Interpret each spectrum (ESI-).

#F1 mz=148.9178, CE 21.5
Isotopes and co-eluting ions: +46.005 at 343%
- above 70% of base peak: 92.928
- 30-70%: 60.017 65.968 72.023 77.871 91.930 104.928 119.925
Reads as inorganic or metal-containing ion. RT = 1546 s

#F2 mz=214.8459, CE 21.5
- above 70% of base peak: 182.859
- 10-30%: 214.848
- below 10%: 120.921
Reads as inorganic or metal-containing ion. This scan alone may not settle the call. The spectrum may be mixed. RT = 1546 s

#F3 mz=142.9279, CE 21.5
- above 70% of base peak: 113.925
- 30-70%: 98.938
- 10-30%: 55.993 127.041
Reads as inorganic or metal-containing ion. The spectrum may be mixed. RT = 1547 s

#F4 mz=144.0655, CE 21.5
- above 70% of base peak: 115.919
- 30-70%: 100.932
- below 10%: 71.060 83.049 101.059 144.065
Reads as inorganic or metal-containing ion. RT = 1547 s

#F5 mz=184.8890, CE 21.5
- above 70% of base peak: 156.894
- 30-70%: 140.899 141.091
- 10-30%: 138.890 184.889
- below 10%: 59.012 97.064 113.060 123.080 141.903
Mass differences fit CO to 156.894, CO2 to 140.899. The spectrum may be mixed. RT = 1547 s

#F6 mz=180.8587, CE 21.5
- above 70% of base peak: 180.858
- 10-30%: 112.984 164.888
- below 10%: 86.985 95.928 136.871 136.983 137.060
Reads as inorganic or metal-containing ion. The spectrum may be mixed. RT = 1548 s

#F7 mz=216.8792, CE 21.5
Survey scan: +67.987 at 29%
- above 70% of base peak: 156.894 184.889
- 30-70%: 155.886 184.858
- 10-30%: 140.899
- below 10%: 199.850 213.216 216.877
Reads as inorganic or metal-containing ion. RT = 1548 s

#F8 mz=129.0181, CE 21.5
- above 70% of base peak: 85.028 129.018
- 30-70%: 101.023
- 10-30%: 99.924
Reads as inorganic or metal-containing ion. This scan alone may not settle the call. The spectrum may be mixed. RT = 1549 s

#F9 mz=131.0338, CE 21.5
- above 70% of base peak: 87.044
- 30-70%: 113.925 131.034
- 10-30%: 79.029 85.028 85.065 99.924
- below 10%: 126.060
Mass differences fit CO2 to 87.044. The spectrum may be mixed. RT = 1549 s

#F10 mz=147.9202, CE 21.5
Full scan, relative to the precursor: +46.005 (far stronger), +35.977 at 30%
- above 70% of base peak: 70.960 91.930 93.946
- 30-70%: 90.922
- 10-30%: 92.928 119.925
Reads as inorganic or metal-containing ion. RT = 1549 s

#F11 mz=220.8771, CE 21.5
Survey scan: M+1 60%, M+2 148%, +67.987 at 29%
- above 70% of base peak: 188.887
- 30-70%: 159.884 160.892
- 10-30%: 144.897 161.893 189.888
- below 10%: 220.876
Reads as inorganic or metal-containing ion. RT = 1550 s

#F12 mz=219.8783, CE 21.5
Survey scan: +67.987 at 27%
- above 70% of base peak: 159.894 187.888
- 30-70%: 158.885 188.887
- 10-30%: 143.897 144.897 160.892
Reads as inorganic or metal-containing ion. RT = 1550 s

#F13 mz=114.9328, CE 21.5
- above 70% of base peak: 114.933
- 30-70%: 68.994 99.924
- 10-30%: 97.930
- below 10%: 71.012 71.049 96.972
Reads as inorganic or metal-containing ion. This scan alone may not settle the call. The spectrum may be mixed. RT = 1550 s

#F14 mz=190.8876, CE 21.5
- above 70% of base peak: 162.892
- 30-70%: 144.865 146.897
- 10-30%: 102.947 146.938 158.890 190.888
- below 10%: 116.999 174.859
Reads as inorganic or metal-containing ion. The spectrum may be mixed. RT = 1550 s

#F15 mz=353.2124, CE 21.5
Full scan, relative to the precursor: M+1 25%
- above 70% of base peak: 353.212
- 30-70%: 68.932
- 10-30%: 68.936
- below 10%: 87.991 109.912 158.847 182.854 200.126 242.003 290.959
Ion formula probably C23H29O3-. This scan alone may not settle the call. RT = 1551 s

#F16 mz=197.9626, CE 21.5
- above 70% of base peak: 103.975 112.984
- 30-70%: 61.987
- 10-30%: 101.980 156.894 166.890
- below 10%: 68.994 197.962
Reads as inorganic or metal-containing ion. RT = 1551 s

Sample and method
Organism: Solanum lycopersicum
Acquired on: Thermo Q Exactive Plus Orbitrap
Study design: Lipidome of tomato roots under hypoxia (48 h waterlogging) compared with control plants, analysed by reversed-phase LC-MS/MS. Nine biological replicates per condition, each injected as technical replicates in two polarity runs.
Sample metadata: treatment: control (no waterlogging); extract: isopropanol/chloroform/methanol lipid extraction; material: roots; method: C30 reversed phase, negative mode; strain: Moneymaker
Data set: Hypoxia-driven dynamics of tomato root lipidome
